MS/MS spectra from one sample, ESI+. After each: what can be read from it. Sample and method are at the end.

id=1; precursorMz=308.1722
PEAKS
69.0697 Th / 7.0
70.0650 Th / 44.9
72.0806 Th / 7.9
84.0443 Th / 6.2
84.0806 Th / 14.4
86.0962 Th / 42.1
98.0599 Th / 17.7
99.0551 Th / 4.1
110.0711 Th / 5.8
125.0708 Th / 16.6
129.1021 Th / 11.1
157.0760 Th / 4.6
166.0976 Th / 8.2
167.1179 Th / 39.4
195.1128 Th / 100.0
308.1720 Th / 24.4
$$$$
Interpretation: Fragments with one fitting formula: 167.1179 C9H15N2O+, 129.1021 C6H13N2O+, 125.0708 C6H9N2O+, 110.0711 C5H8N3+, 98.0599 C5H8NO+, 86.0962 C5H12N+, 84.0806 C5H10N+, 84.0443 C4H6NO+, 72.0806 C4H10N+, 70.0650 C4H8N+, 69.0697 C5H9+. Possible markers: 86.0962 (leucine or isoleucine immonium), 70.0650 (proline immonium). Formula candidates: C14H22N5O3+, score 0.49. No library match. Elutes at 95 s.

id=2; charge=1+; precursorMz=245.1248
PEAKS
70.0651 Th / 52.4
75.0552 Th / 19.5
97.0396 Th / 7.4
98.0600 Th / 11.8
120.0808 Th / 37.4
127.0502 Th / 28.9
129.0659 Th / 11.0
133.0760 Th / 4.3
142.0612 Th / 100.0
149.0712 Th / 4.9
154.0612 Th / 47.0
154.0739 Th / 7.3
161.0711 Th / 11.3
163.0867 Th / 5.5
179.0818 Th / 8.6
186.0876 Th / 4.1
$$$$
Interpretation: Mass differences fit C3H9NO2 to 154.0612. Fragments with one fitting formula: 154.0612 C6H8N3O2+, 142.0612 C5H8N3O2+, 129.0659 C5H9N2O2+, 127.0502 C5H7N2O2+, 120.0808 C8H10N+, 98.0600 C5H8NO+, 97.0396 C4H5N2O+, 75.0552 C2H7N2O+, 70.0651 C4H8N+. Possible markers: 120.0808 (phenylalanine immonium), 70.0651 (proline immonium). No formula scored well. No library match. Elutes at 54 s.

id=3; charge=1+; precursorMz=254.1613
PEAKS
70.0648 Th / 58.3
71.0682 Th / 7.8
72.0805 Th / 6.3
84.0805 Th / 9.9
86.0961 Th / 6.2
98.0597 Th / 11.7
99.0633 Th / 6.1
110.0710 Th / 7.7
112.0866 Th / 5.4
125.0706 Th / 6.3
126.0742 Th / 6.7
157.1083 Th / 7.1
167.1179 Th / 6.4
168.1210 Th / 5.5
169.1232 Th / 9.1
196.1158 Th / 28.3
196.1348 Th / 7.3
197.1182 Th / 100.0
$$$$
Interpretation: Composition C11H20N5O2+; not identified further. This scan alone may not settle the call. Some main peaks are unassigned, so the spectrum may be mixed. Elutes at 79 s.

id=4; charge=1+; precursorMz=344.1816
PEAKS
70.0648 Th / 100.0 = C4H8N+
72.0804 Th / 15.8 = C4H10N+
129.1019 Th / 5.3 = C6H13N2O+
169.1333 Th / 6.8 = C9H17N2O+
245.1132 Th / 46.1 = C10H17N2O5+ loss of C5H9NO
$$$$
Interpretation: [M+H]+ of C15H25N3O6; a weak lead is Val-Pro-Glu, CC(C)C(N)C(=O)N1CCCC1C(=O)NC(CCC(=O)O)C(=O)O or something close to it. Likely class: Polypeptides. (p = 0.53). Elutes at 86 s.
Chance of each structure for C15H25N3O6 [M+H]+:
Val-Pro-Glu, CC(C)C(N)C(=O)N1CCCC1C(=O)NC(CCC(=O)O)C(=O)O 53%
something else 47%

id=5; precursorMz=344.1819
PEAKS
70.0648 Th / 100.0 = C4H8N+
72.0804 Th / 14.6 = C4H10N+
129.1018 Th / 5.2 = C6H13N2O+
169.1333 Th / 6.3 = C9H17N2O+
245.1131 Th / 42.6 = C10H17N2O5+ loss of C5H9NO
$$$$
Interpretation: [M+H]+ of C15H25N3O6; a weak lead is Val-Pro-Glu, CC(C)C(N)C(=O)N1CCCC1C(=O)NC(CCC(=O)O)C(=O)O or something close to it. Likely class: Polypeptides. (p = 0.53). Elutes at 91 s.
Chance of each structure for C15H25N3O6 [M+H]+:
Val-Pro-Glu, CC(C)C(N)C(=O)N1CCCC1C(=O)NC(CCC(=O)O)C(=O)O 53%
something else 47%

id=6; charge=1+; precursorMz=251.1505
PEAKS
70.0650 Th / 15.8 = C4H8N+
83.0603 Th / 4.1 = C4H7N2+
86.0963 Th / 6.0 = C5H12N+
110.0712 Th / 100.0 = C5H8N3+
111.0747 Th / 15.7
120.0807 Th / 88.0 = C8H10N+
156.0769 Th / 5.9 = C6H10N3O2+ loss of C6H9N
$$$$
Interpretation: C12H19N4O2+; most likely C12H18N4O2 as [M+H]+. No structure assigned. Likely class: Carboxylic acids and derivatives. (p = 0.85). Elutes at 89 s.
Chance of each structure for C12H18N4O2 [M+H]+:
Cyclo(histidyl-leucyl), CC(C)CC1NC(=O)C(Cc2cnc[nH]2)NC1=O 44%
something else 56%

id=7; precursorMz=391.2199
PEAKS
70.0650 Th / 47.7 = C4H8N+
72.0807 Th / 12.0 = C4H10N+
74.0599 Th / 44.9 = C3H8NO+
84.0442 Th / 14.8 = C4H6NO+
84.0806 Th / 16.1 = C5H10N+
86.0963 Th / 100.0 = C5H12N+
110.0711 Th / 20.8 = C5H8N3+
129.1023 Th / 13.4 = C6H13N2O+
130.0863 Th / 9.5 = C6H12NO2+
142.1227 Th / 25.7 = C8H16NO+
149.0234 Th / 47.7 = C8H5O3+
159.0765 Th / 24.6 = C6H11N2O3+
175.1080 Th / 11.5 = C7H15N2O3+
177.0873 Th / 44.9 = C6H13N2O4+
187.1443 Th / 32.7 = C9H19N2O2+
203.1031 Th / 11.9 = C8H15N2O4+
215.1394 Th / 10.5 = C10H19N2O3+
242.1143 Th / 30.3 = C10H16N3O4+
$$$$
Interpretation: Tentative composition C16H31N4O7+. This scan alone may not settle the call. (p = 0.75). Elutes at 85 s.

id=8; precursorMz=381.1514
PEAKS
70.0648 Th / 94.4 = C4H8N+
72.0805 Th / 19.3 = C4H10N+
74.0597 Th / 13.3 = C3H8NO+
84.0441 Th / 28.2 = C4H6NO+
84.0805 Th / 100.0 = C5H10N+
86.0961 Th / 29.8 = C5H12N+
88.0389 Th / 6.9 = C3H6NO2+
95.0601 Th / 11.1 = C5H7N2+
102.0546 Th / 9.2 = C4H8NO2+
110.0710 Th / 81.3
112.0866 Th / 6.5
115.0864 Th / 8.3 = C5H11N2O+
129.1020 Th / 72.8 = C6H13N2O+
130.0861 Th / 10.6 = C6H12NO2+
136.0756 Th / 9.7 = C8H10NO+
147.1127 Th / 9.1 = C6H15N2O2+
156.0767 Th / 54.9
231.1249 Th / 12.5
$$$$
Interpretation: Tentative composition C14H25N2O10+. Another ion of the same compound would help confirm this. (p = 0.57). Elutes at 66 s.

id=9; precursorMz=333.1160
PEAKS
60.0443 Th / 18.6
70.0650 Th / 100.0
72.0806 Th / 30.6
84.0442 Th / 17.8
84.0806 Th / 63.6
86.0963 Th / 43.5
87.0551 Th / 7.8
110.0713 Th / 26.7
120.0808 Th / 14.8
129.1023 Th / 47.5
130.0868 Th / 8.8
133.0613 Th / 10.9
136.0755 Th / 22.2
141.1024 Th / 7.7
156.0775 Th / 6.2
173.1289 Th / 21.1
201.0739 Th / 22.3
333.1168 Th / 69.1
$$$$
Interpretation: Mass differences fit C5H8O4 to 201.0739. Fragments with one fitting formula: 141.1024 C7H13N2O+, 136.0755 C8H10NO+, 130.0868 C6H12NO2+, 129.1023 C6H13N2O+, 120.0808 C8H10N+, 110.0713 C5H8N3+, 87.0551 C3H7N2O+, 86.0963 C5H12N+, 84.0806 C5H10N+, 84.0442 C4H6NO+, 72.0806 C4H10N+, 70.0650 C4H8N+, 60.0443 C2H6NO+. Possible markers: 136.0755 (tyrosine immonium), 110.0713 (histidine immonium), 86.0963 (leucine or isoleucine immonium). Formula candidates: C10H17N6O7+, score 0.22. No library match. Elutes at 90 s.

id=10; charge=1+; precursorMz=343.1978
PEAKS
70.0650 Th / 100.0 = C4H8N+
72.0807 Th / 15.7 = C4H10N+
84.0443 Th / 6.8 = C4H6NO+
129.1021 Th / 5.0 = C6H13N2O+
130.0498 Th / 26.3 = C5H8NO3+
147.0763 Th / 43.1 = C5H11N2O3+
169.1335 Th / 10.3 = C9H17N2O+
197.1284 Th / 4.7 = C10H17N2O2+
227.1027 Th / 5.5 = C10H15N2O4+
244.1292 Th / 66.1 = C10H18N3O4+ loss of C5H9NO
$$$$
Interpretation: [M+H]+ of C15H26N4O5; probably Val-Pro-Gln, CC(C)C(N)C(=O)N1CCCC1C(=O)NC(CCC(N)=O)C(=O)O or a near isomer. Likely class: Carboxylic acids and derivatives. (p = 0.70). Elutes at 55 s.
Chance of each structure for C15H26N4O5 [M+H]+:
Val-Pro-Gln, CC(C)C(N)C(=O)N1CCCC1C(=O)NC(CCC(N)=O)C(=O)O 70%
something else 30%

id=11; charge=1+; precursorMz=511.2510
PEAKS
70.0650 Th / 100.0 = C4H8N+
84.0805 Th / 6.5 = C5H10N+
86.0598 Th / 9.4 = C4H8NO+
125.1074 Th / 17.5 = C7H13N2+
127.0865 Th / 87.4 = C6H11N2O+
153.1023 Th / 6.5 = C8H13N2O+
155.0816 Th / 27.2 = C7H11N2O2+
171.1127 Th / 6.2 = C8H15N2O2+
181.0973 Th / 13.0 = C9H13N2O2+
187.1080 Th / 37.6 = C8H15N2O3+
238.1195 Th / 10.5
244.1291 Th / 6.1 = C10H18N3O4+
250.1192 Th / 8.3 = C12H16N3O3+
268.1304 Th / 10.7 = C14H20O5+•
274.1412 Th / 12.9
325.1514 Th / 17.9 = C14H21N4O5+
357.1779 Th / 22.3
511.2528 Th / 19.8 = precursor
$$$$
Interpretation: [M+H]+ of C22H34N6O8; a weak lead is CC(NC(=O)C1CCCN1C(=O)CNC(=O)C1CC(O)CN1C(=O)C1CCCN1C(=O)CN)C(=O)O or something close to it. Likely class: Polypeptides. (p = 0.62). Elutes at 93 s.
Chance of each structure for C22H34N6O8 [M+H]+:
CC(NC(=O)C1CCCN1C(=O)CNC(=O)C1CC(O)CN1C(=O)C1CCCN1C(=O)CN)C(=O)O 62%
something else 38%

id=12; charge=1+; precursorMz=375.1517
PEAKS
70.0650 Th / 9.8 = C4H8N+
75.0553 Th / 7.8 = C2H7N2O+
84.0444 Th / 12.6 = C4H6NO+
86.0965 Th / 10.1 = C5H12N+
102.0554 Th / 5.8 = C4H8NO2+
115.0388 Th / 9.3 = C5H7O3+
117.0659 Th / 7.3 = C4H9N2O2+
129.0660 Th / 5.2 = C5H9N2O2+
144.0654 Th / 7.0 = C6H10NO3+
162.0768 Th / 6.2 = C6H12NO4+
180.0776 Th / 10.8 = C8H10N3O2+
208.0720 Th / 13.9 = C9H10N3O3+
226.0832 Th / 33.5
254.0782 Th / 26.9
257.0780 Th / 13.1
272.0891 Th / 100.0
284.0895 Th / 15.6
375.1525 Th / 10.4 = precursor
$$$$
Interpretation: C14H23N4O8+; most likely C14H22N4O8 as [M+H]+. No structure assigned. This scan alone may not settle the call. (p = 0.88). Elutes at 56 s.

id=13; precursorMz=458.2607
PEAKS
70.0649 Th / 72.9 = C4H8N+
72.0806 Th / 35.8 = C4H10N+
74.0598 Th / 42.4 = C3H8NO+
84.0441 Th / 16.8 = C4H6NO+
84.0806 Th / 87.7 = C5H10N+
86.0961 Th / 25.2 = C5H12N+
97.0282 Th / 12.4 = C5H5O2+
110.0711 Th / 20.1 = C5H8N3+
112.0504 Th / 39.1 = C4H6N3O+
129.1022 Th / 100.0 = C6H13N2O+
130.0861 Th / 41.3 = C6H12NO2+
136.0618 Th / 37.8 = C5H6N5+
147.1127 Th / 54.4 = C6H15N2O2+
183.1131 Th / 21.0 = C9H15N2O2+
230.1144 Th / 28.5 = C9H16N3O4+
230.1504 Th / 14.3 = C10H20N3O3+
248.1610 Th / 37.0 = C10H22N3O4+
458.2628 Th / 37.8 = precursor
$$$$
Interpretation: Tentative composition C20H36N5O7+. This scan alone may not settle the call. (p = 0.82). Elutes at 95 s.

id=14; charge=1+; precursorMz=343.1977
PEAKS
70.0648 Th / 100.0 = C4H8N+
72.0805 Th / 8.9 = C4H10N+
84.0805 Th / 29.5 = C5H10N+
86.0961 Th / 14.6 = C5H12N+
116.0703 Th / 12.2 = C5H10NO2+
129.1019 Th / 73.9 = C6H13N2O+
133.0605 Th / 7.7 = C4H9N2O3+
169.1334 Th / 4.4 = C9H17N2O+
183.1492 Th / 28.9 = C10H19N2O+
211.1441 Th / 5.3 = C11H19N2O2+
228.1712 Th / 5.5 = C11H22N3O2+
230.1139 Th / 12.7 = C9H16N3O4+
$$$$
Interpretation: C15H27N4O5+; most likely C15H26N4O5 as [M+H]+. No structure assigned. (p = 0.72). Elutes at 94 s.

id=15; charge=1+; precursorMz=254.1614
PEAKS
70.0651 Th / 38.4 = C4H8N+
97.0760 Th / 10.1 = C5H9N2+
98.0600 Th / 26.7 = C5H8NO+
112.0869 Th / 4.6 = C5H10N3+
125.0709 Th / 25.7 = C6H9N2O+
137.0792 Th / 4.9
166.1341 Th / 13.8 = C9H16N3+ loss of C2H4N2O2
167.1181 Th / 49.2 = C9H15N2O+ loss of C2H5N3O
194.1289 Th / 61.2 = C10H16N3O+ loss of CH4N2O
195.1129 Th / 100.0 = C10H15N2O2+ loss of CH5N3
254.1613 Th / 29.4 = precursor
$$$$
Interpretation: [M+H]+ of C11H19N5O2; a weak lead is Verpacamide A, NC(N)=NCCCC1NC(=O)C2CCCN2C1=O or something close to it. Likely class: Carboxylic acids and derivatives. (p = 0.57). Elutes at 55 s.
Chance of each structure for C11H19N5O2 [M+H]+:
Verpacamide A, NC(N)=NCCCC1NC(=O)C2CCCN2C1=O 57%
something else 43%

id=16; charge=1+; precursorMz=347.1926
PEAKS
69.0698 Th / 8.1 = C5H9+
70.0650 Th / 13.8 = C4H8N+
72.0807 Th / 8.9 = C4H10N+
74.0600 Th / 5.3 = C3H8NO+
84.0444 Th / 6.3 = C4H6NO+
84.0807 Th / 13.2 = C5H10N+
86.0963 Th / 100.0 = C5H12N+
87.0552 Th / 11.2 = C3H7N2O+
110.0712 Th / 5.9 = C5H8N3+
129.1023 Th / 13.7 = C6H13N2O+
130.0500 Th / 19.9 = C5H8NO3+
138.0664 Th / 4.7 = C6H8N3O+
147.0766 Th / 5.1 = C5H11N2O3+
183.1134 Th / 9.4 = C9H15N2O2+
199.0719 Th / 5.5 = C8H11N2O4+
216.0988 Th / 17.0
217.0827 Th / 17.2 = C8H13N2O5+
228.1350 Th / 6.4 = C10H18N3O3+
$$$$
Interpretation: [M+H]+ of C14H26N4O6; a weak lead is Ile-Asn-Thr, CCC(C)C(N)C(=O)NC(CC(N)=O)C(=O)NC(C(=O)O)C(C)O or something close to it. Likely class: Polypeptides. (p = 0.52). Elutes at 98 s.
Chance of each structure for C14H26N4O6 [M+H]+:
Ile-Asn-Thr, CCC(C)C(N)C(=O)NC(CC(N)=O)C(=O)NC(C(=O)O)C(C)O 42%
Leu-Asn-Thr, CC(C)CC(N)C(=O)NC(CC(N)=O)C(=O)NC(C(=O)O)C(C)O 7%
something else 51%

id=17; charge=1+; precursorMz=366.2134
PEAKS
70.0650 Th / 11.5 = C4H8N+
86.0963 Th / 13.9 = C5H12N+
110.0712 Th / 100.0 = C5H8N3+
116.0705 Th / 4.1 = C5H10NO2+
156.0769 Th / 8.3 = C6H10N3O2+
166.0613 Th / 39.2 = C7H8N3O2+
178.1342 Th / 10.7 = C10H16N3+
223.1560 Th / 12.7 = C11H19N4O+
234.1244 Th / 26.5 = C12H16N3O2+
235.1196 Th / 12.4 = C11H15N4O2+
251.1511 Th / 39.8 = C12H19N4O2+
$$$$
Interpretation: [M+H]+ of C17H27N5O4; a weak lead is CCC(C)C(N)C(=O)NC(Cc1cnc[nH]1)C(=O)N1CCCC1C(=O)O or something close to it. (p = 0.52). Elutes at 94 s.
Chance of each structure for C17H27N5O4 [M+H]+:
CCC(C)C(N)C(=O)NC(Cc1cnc[nH]1)C(=O)N1CCCC1C(=O)O 22%
CC(C)CC(N)C(=O)NC(Cc1cnc[nH]1)C(=O)N1CCCC1C(=O)O 4%
something else 74%

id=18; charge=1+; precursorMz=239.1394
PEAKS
55.0543 Th / 6.5 = C4H7+
55.9345 Th / 7.1
69.0697 Th / 5.2 = C5H9+
70.0650 Th / 27.0 = C4H8N+
72.0807 Th / 6.4 = C4H10N+
81.0447 Th / 6.5 = C4H5N2+
84.0808 Th / 8.9 = C5H10N+
89.0595 Th / 10.7
91.0541 Th / 36.6 = C7H7+
94.0286 Th / 23.1 = C5H4NO+
98.0963 Th / 9.7 = C6H12N+
118.0648 Th / 8.0 = C8H8N+
122.0599 Th / 5.8 = C7H8NO+
136.0758 Th / 25.2 = C8H10NO+
152.0710 Th / 7.9 = C8H10NO2+ loss of C4H9NO
165.1027 Th / 9.0 = C9H13N2O+ loss of C3H6O2
181.0976 Th / 39.5 = C9H13N2O2+ loss of C3H6O
239.1399 Th / 100.0 = precursor
$$$$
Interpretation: Tentative composition C12H19N2O3+. (p = 0.64). Elutes at 56 s.

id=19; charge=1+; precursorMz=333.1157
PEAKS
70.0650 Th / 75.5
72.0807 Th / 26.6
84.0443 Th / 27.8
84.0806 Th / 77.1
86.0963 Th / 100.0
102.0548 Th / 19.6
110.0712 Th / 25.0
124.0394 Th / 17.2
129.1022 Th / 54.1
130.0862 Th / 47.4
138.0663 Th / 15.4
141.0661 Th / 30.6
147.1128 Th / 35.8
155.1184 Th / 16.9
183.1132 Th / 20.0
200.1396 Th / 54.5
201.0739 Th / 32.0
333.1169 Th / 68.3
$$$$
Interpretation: Mass differences fit C5H8O4 to 201.0739. Fragments with one fitting formula: 155.1184 C8H15N2O+, 147.1128 C6H15N2O2+, 141.0661 C6H9N2O2+, 138.0663 C6H8N3O+, 130.0862 C6H12NO2+, 129.1022 C6H13N2O+, 124.0394 C6H6NO2+, 110.0712 C5H8N3+, 102.0548 C4H8NO2+, 86.0963 C5H12N+, 84.0806 C5H10N+, 84.0443 C4H6NO+, 72.0807 C4H10N+, 70.0650 C4H8N+. Possible markers: 110.0712 (histidine immonium), 86.0963 (leucine or isoleucine immonium), 84.0806 (lysine or pipecolate immonium). Formula candidates: C10H17N6O7+, score 0.27. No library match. Elutes at 84 s.

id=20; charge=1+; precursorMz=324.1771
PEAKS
60.0442 Th / 4.5 = C2H6NO+
68.0492 Th / 6.5 = C4H6N+
84.0441 Th / 14.9 = C4H6NO+
85.0282 Th / 5.3 = C4H5O2+
102.0547 Th / 7.5 = C4H8NO2+
115.0387 Th / 8.3 = C5H7O3+
144.0654 Th / 15.2 = C6H10NO3+
145.0971 Th / 12.3 = C6H13N2O2+
162.0761 Th / 26.9 = C6H12NO4+
163.1077 Th / 100.0 = C6H15N2O3+
187.1081 Th / 4.1 = C8H15N2O3+
205.1189 Th / 5.4 = C8H17N2O4+
205.9932 Th / 4.6
$$$$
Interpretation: C12H26N3O7+; most likely C12H25N3O7 as [M+H]+. No structure assigned. Likely class: Organooxygen compounds. (p = 0.99). Elutes at 57 s.
Chance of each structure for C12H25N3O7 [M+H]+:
4-O-(6-Amino-6-deoxy-glucopyranosyl)-2-deoxy-streptamine, NCC1OC(OC2C(N)CC(N)C(O)C2O)C(O)C(O)C1O 27%
Paromamine, NC1CC(N)C(OC2OC(CO)C(O)C(O)C2N)C(O)C1O 21%
Tobramycin, fragment AB or degraded, NC1CC(N)C(OC2OC(CO)C(O)C(N)C2O)C(O)C1O 10%
something else 42%

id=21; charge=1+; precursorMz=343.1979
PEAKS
70.0651 Th / 89.6 = C4H8N+
72.0807 Th / 20.3 = C4H10N+
84.0444 Th / 4.5 = C4H6NO+
84.0807 Th / 31.6 = C5H10N+
86.0963 Th / 4.3 = C5H12N+
116.0706 Th / 15.1 = C5H10NO2+
129.1022 Th / 100.0 = C6H13N2O+
130.0498 Th / 20.1 = C5H8NO3+
147.0764 Th / 34.3 = C5H11N2O3+
163.0615 Th / 12.6 = C7H7N4O+
164.0646 Th / 12.7
169.1336 Th / 11.0 = C9H17N2O+
183.1494 Th / 6.6 = C10H19N2O+
197.1285 Th / 4.3 = C10H17N2O2+
227.1027 Th / 4.9 = C10H15N2O4+
228.1709 Th / 7.3 = C11H22N3O2+
244.1293 Th / 50.7 = C10H18N3O4+ loss of C5H9NO
$$$$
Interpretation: C15H27N4O5+; most likely C15H26N4O5 as [M+H]+. No structure assigned. (p = 0.73). Elutes at 76 s.

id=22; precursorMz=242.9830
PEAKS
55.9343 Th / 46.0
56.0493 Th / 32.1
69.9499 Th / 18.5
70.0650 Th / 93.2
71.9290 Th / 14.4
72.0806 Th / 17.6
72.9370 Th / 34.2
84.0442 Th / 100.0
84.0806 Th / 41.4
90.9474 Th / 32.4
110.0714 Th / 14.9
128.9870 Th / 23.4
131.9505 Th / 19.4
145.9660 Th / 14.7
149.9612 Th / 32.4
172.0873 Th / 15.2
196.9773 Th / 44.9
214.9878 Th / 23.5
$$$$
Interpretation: Probably not a sample metabolite as such: iron adduct ion, FeC7H9NO5+. (p = 0.84). Elutes at 61 s.

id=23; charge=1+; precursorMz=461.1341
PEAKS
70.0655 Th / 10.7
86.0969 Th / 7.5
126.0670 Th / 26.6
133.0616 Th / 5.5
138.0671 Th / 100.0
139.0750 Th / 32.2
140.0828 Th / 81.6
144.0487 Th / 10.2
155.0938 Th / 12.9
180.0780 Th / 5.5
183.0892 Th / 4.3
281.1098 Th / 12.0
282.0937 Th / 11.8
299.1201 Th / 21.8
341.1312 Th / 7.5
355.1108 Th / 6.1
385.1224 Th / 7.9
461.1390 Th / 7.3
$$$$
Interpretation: Fragments with one fitting formula: 86.0969 C5H12N+, 70.0655 C4H8N+. No formula scored well. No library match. Elutes at 90 s.

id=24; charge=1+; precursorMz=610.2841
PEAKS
84.0803 Th / 5.5 = C5H10N+
86.0596 Th / 11.7 = C4H8NO+
127.0861 Th / 84.3 = C6H11N2O+
143.0814 Th / 5.2 = C6H11N2O2+
155.0810 Th / 28.7 = C7H11N2O2+
171.0763 Th / 11.8 = C7H11N2O3+
189.0868 Th / 31.2 = C7H13N2O4+
250.1188 Th / 14.3 = C12H16N3O3+
268.1296 Th / 16.2
269.1608 Th / 4.4 = C12H21N4O3+
286.1400 Th / 100.0
325.1500 Th / 13.9
422.2031 Th / 17.6
456.2089 Th / 16.1 = C19H30N5O8+
553.2594 Th / 5.5 = C24H37N6O9+ loss of C2H3NO
610.2850 Th / 26.0 = precursor
$$$$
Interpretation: [M+H]+ of C26H39N7O10; a weak lead is NCC(=O)N1CCCC1C(=O)N1CC(O)CC1C(=O)NCC(=O)N1CCCC1C(=O)N1CC(O)CC1C(=O)NCC(=O)O or something close to it. (p = 0.62). Elutes at 80 s.
Chance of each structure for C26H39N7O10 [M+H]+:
NCC(=O)N1CCCC1C(=O)N1CC(O)CC1C(=O)NCC(=O)N1CCCC1C(=O)N1CC(O)CC1C(=O)NCC(=O)O 62%
something else 38%

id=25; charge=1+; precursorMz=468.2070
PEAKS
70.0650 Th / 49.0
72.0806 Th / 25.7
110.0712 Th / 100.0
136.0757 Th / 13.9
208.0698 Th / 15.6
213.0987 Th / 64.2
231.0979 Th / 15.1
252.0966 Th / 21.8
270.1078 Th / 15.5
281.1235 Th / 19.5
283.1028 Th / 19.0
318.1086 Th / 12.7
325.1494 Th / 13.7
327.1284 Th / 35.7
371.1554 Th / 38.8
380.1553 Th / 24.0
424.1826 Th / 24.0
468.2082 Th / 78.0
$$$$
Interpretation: Fragments with one fitting formula: 136.0757 C8H10NO+, 110.0712 C5H8N3+, 72.0806 C4H10N+, 70.0650 C4H8N+. Possible markers: 110.0712 (histidine immonium), 70.0650 (proline immonium). No formula scored well. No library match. Elutes at 83 s.

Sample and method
Sample origin: Burkholderia
MS platform: Orbitrap ID-X
Run details: method: Orbitrap ID-X LC-MS/MS; medium: M20; extract: XAD resin
Dataset: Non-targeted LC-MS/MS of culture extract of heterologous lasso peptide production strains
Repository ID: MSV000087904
